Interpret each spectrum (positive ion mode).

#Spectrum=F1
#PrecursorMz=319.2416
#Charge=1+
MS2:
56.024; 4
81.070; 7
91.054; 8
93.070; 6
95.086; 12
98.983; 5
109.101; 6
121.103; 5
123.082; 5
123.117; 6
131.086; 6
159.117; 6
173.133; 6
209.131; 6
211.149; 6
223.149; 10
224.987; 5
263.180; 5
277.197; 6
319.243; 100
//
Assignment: Best ion formula, uncertain: C24H31+. A better scan would help confirm this. (p = 0.85). Eluted at 316 s.
Peak assignments: 319.243 precursor; 277.197 C21H25+ (C3H6 lost); 263.180 C20H23+ (C4H8 lost); 223.149 C17H19+ (C7H12 lost); 211.149 C16H19+; 173.133 C13H17+; 159.117 C12H15+; 131.086 C10H11+; 123.117 C9H15+; 109.101 C8H13+; 95.086 C7H11+; 93.070 C7H9+; 91.054 C7H7+; 81.070 C6H9+

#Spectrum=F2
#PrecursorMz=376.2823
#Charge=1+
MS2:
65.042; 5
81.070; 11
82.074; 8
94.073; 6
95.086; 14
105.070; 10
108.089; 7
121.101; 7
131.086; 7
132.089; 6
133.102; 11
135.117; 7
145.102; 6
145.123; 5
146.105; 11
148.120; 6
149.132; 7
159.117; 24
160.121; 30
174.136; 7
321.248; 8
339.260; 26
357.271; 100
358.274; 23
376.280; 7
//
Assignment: Best ion formula, uncertain: C23H38NO3+. Much of the strong signal is not assigned to this ion. Eluted at 317 s.

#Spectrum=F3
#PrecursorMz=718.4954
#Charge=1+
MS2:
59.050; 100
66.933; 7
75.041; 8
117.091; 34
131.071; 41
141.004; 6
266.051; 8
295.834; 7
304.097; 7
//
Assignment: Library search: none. No formula scored well. Low-mass fragments fit 131.071 C6H11O3+, 117.091 C6H13O2+, 59.050 C3H7O+. Eluted at 318 s.

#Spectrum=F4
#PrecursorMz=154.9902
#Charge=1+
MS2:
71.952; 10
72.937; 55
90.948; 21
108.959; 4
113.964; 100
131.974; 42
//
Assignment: Reads as inorganic or metal-containing ion. (p = 0.80). Eluted at 319 s.

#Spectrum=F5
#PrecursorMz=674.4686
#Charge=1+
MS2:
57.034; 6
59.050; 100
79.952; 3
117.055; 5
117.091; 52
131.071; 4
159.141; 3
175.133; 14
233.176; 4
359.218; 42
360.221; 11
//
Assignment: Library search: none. No formula scored well. Low-mass fragments fit 117.055 C5H9O3+, 59.050 C3H7O+, 57.034 C3H5O+. Eluted at 319 s.

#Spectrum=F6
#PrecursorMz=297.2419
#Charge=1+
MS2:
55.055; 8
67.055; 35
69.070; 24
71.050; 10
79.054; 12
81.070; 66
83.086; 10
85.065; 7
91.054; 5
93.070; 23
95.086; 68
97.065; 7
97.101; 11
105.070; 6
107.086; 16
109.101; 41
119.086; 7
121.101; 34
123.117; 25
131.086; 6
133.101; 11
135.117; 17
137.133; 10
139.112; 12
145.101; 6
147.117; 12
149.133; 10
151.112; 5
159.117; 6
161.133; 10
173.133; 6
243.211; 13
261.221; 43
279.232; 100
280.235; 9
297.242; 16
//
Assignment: A weak lead: FA 18:1;O2, C18H34O4, [M+H-H2O]+. (p = 0.55). Eluted at 320 s.
Peak assignments: 297.242 precursor; 279.232 C18H31O2+ (H2O lost); 261.221 C18H29O+ (2 H2O lost); 243.211 C18H27+ (3 H2O lost); 161.133 C12H17+; 159.117 C12H15+; 151.112 C10H15O+; 149.133 C11H17+; 147.117 C11H15+; 145.101 C11H13+; 139.112 C9H15O+; 137.133 C10H17+; 135.117 C10H15+; 133.101 C10H13+; 131.086 C10H11+; 123.117 C9H15+; 121.101 C9H13+; 119.086 C9H11+; 109.101 C8H13+; 107.086 C8H11+; 105.070 C8H9+; 97.101 C7H13+; 97.065 C6H9O+; 95.086 C7H11+; 93.070 C7H9+; 91.054 C7H7+; 85.065 C5H9O+; 83.086 C6H11+; 81.070 C6H9+; 79.054 C6H7+; 71.050 C4H7O+; 69.070 C5H9+; 67.055 C5H7+; 55.055 C4H7+

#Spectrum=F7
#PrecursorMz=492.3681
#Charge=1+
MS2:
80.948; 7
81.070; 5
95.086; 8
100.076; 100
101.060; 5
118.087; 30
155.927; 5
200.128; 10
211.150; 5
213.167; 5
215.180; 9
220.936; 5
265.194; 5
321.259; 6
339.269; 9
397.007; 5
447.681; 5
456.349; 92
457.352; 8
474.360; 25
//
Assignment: Likely Val-DCA, CC(C)C(NC(=O)CCC(C)C1CCC2C3CCC4CC(O)CCC4(C)C3CC(O)C12C)C(=O)O or a close isomer (C29H49NO5, [M+H]+). Likely class: Steroids and steroid derivatives. (p = 0.71). Eluted at 320 s.
Peak assignments: 474.360 C29H48NO4+ (H2O lost); 456.349 C29H46NO3+ (2 H2O lost); 265.194 C20H25+; 215.180 C16H23+; 200.128 C10H18NO3+; 118.087 C5H12NO2+; 101.060 C5H9O2+; 100.076 C5H10NO+; 95.086 C7H11+; 81.070 C6H9+

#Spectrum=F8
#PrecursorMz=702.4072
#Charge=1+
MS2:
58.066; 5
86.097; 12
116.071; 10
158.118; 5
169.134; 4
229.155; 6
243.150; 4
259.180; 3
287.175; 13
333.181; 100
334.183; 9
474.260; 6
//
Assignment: C36H56N5O9+; most likely C36H55N5O9 as [M+H]+. No structure assigned. Likely class: Carboxylic acids and derivatives. (p = 0.74). Eluted at 322 s.
Peak assignments: 474.260 C25H36N3O6+; 333.181 C18H25N2O4+; 287.175 C17H23N2O2+; 243.150 C15H19N2O+; 229.155 C11H21N2O3+; 158.118 C8H16NO2+; 116.071 C5H10NO2+; 86.097 C5H12N+; 58.066 C3H8N+

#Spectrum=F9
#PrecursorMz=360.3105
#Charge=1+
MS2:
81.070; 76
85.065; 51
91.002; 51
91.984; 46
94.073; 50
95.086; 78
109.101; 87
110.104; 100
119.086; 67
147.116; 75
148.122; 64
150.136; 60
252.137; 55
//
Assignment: Best ion formula, uncertain: C20H42NO4+. A better scan would help confirm this. (p = 0.75). Eluted at 322 s.
Peak assignments: 147.116 C11H15+; 119.086 C9H11+; 109.101 C8H13+; 95.086 C7H11+; 91.002 C2H3O4+; 85.065 C5H9O+; 81.070 C6H9+

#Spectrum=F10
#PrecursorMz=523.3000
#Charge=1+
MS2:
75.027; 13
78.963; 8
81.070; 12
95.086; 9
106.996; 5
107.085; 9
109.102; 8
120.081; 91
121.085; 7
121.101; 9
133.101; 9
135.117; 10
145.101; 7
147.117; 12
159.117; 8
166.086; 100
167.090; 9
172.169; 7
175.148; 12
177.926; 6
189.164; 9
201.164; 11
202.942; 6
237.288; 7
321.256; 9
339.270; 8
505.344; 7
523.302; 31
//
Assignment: Best ion formula, uncertain: C27H43N2O8+. Likely class: Carboxylic acids and derivatives. (p = 0.53). Eluted at 322 s.
Peak assignments: 523.302 precursor; 339.270 C24H35O+; 321.256 C19H33N2O2+; 201.164 C15H21+; 189.164 C14H21+; 175.148 C13H19+; 172.169 C10H22NO+; 166.086 C9H12NO2+; 159.117 C12H15+; 147.117 C11H15+; 145.101 C11H13+; 135.117 C10H15+; 133.101 C10H13+; 121.101 C9H13+; 120.081 C8H10N+; 109.102 C8H13+; 107.085 C8H11+; 95.086 C7H11+; 81.070 C6H9+

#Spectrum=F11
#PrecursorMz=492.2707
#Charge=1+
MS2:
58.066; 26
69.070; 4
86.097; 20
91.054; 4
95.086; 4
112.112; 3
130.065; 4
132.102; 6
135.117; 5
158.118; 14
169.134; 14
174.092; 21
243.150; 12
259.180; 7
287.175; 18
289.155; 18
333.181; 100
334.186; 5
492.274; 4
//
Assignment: Best ion formula, uncertain: C25H38N3O7+. (p = 0.52). Eluted at 324 s.
Peak assignments: 492.274 precursor; 333.181 C18H25N2O4+; 289.155 C16H21N2O3+; 287.175 C17H23N2O2+; 259.180 C16H23N2O+; 243.150 C15H19N2O+; 174.092 C11H12NO+; 169.134 C9H17N2O+; 158.118 C8H16NO2+; 135.117 C10H15+; 132.102 C6H14NO2+; 86.097 C5H12N+; 58.066 C3H8N+

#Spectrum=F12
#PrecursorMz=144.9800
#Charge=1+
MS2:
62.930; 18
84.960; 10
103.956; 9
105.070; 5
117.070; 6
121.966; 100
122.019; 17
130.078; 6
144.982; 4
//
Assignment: Reads as inorganic or metal-containing ion. (p = 0.80). Eluted at 324 s.

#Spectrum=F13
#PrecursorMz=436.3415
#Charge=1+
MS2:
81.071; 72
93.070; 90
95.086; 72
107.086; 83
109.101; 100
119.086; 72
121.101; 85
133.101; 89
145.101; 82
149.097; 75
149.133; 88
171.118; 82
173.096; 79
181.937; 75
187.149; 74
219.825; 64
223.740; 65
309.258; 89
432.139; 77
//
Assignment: C26H46NO4+; most likely C26H42O4 as [M+NH4]+. No structure assigned. Likely class: Steroids and steroid derivatives. (p = 0.89). Eluted at 326 s.
Structure candidates for C26H42O4 [M+NH4]+, most likely first: Maxacalcitol, C=C1C(=CC=C2CCCC3(C)C2CCC3C(C)OCCC(C)(C)O)CC(O)CC1O 0.44; CC(=O)OC1CCC2(C)C(CCC3C2CCC2(C)C(C(C)CCC(=O)O)CCC32)C1 0.03; CCOC(=O)CCC(C)C1CCC2C3CCC4CC(O)CCC4(C)C3CC(=O)C12C (in silico) 0.03; none of these 0.50
Peak assignments: 309.258 C23H33+; 187.149 C14H19+; 173.096 C12H13O+; 171.118 C13H15+; 149.133 C11H17+; 149.097 C10H13O+; 145.101 C11H13+; 133.101 C10H13+; 121.101 C9H13+; 119.086 C9H11+; 109.101 C8H13+; 107.086 C8H11+; 95.086 C7H11+; 93.070 C7H9+; 81.071 C6H9+

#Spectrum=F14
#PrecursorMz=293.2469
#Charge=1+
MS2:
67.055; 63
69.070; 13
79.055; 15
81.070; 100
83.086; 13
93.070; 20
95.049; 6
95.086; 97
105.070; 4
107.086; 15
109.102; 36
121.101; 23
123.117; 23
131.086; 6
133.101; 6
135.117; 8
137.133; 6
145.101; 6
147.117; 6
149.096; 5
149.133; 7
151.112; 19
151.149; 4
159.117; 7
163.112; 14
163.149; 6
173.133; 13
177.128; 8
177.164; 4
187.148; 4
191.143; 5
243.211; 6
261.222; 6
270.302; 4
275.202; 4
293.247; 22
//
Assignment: A weak lead: FA 18:3 methyl ester, C19H32O2, [M+H]+. (p = 0.59). Eluted at 331 s.
Peak assignments: 293.247 precursor; 261.222 C18H29O+ (CH4O lost); 243.211 C18H27+ (CH6O2 lost); 191.143 C13H19O+; 177.164 C13H21+; 177.128 C12H17O+; 163.149 C12H19+; 163.112 C11H15O+; 159.117 C12H15+; 151.149 C11H19+; 151.112 C10H15O+; 149.133 C11H17+; 149.096 C10H13O+; 147.117 C11H15+; 145.101 C11H13+; 137.133 C10H17+; 135.117 C10H15+; 133.101 C10H13+; 131.086 C10H11+; 123.117 C9H15+; 121.101 C9H13+; 109.102 C8H13+; 107.086 C8H11+; 105.070 C8H9+; 95.086 C7H11+; 95.049 C6H7O+; 93.070 C7H9+; 83.086 C6H11+; 81.070 C6H9+; 79.055 C6H7+; 69.070 C5H9+; 67.055 C5H7+

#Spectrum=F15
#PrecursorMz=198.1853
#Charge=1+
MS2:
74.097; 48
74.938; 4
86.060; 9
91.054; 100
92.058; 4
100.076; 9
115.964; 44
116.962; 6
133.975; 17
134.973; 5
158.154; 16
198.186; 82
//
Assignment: Best ion formula, uncertain: C12H24NO+. (p = 0.90). Eluted at 332 s.
Peak assignments: 198.186 precursor; 158.154 C9H20NO+ (C3H4 lost); 100.076 C5H10NO+ (C7H14 lost); 91.054 C7H7+; 86.060 C4H8NO+; 74.097 C4H12N+

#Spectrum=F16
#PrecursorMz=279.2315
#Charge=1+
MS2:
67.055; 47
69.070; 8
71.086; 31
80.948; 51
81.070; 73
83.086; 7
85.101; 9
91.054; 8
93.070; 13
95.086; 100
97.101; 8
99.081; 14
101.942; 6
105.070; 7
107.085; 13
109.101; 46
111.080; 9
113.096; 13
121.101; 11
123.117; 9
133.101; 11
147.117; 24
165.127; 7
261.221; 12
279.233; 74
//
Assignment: A weak lead: FA 18:2;O, C18H32O3, [M+H-H2O]+. A better scan would help confirm this. (p = 0.51). Eluted at 334 s.
Peak assignments: 279.233 precursor; 261.221 C18H29O+ (H2O lost); 165.127 C11H17O+; 147.117 C11H15+; 133.101 C10H13+; 123.117 C9H15+; 121.101 C9H13+; 113.096 C7H13O+; 111.080 C7H11O+; 109.101 C8H13+; 107.085 C8H11+; 105.070 C8H9+; 99.081 C6H11O+; 97.101 C7H13+; 95.086 C7H11+; 93.070 C7H9+; 91.054 C7H7+; 85.101 C6H13+; 83.086 C6H11+; 81.070 C6H9+; 71.086 C5H11+; 69.070 C5H9+; 67.055 C5H7+

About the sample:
Organism or sample type: Rattus norvegicus
MS platform: Q Exactive
Preparation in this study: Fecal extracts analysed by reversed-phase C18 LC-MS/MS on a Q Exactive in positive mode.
Run details: material: feces; treatment: control diet
Dataset: ONR Primary - Rat - fecal
Keywords: ONR, Stool, metabolomics, sleep, GNPS
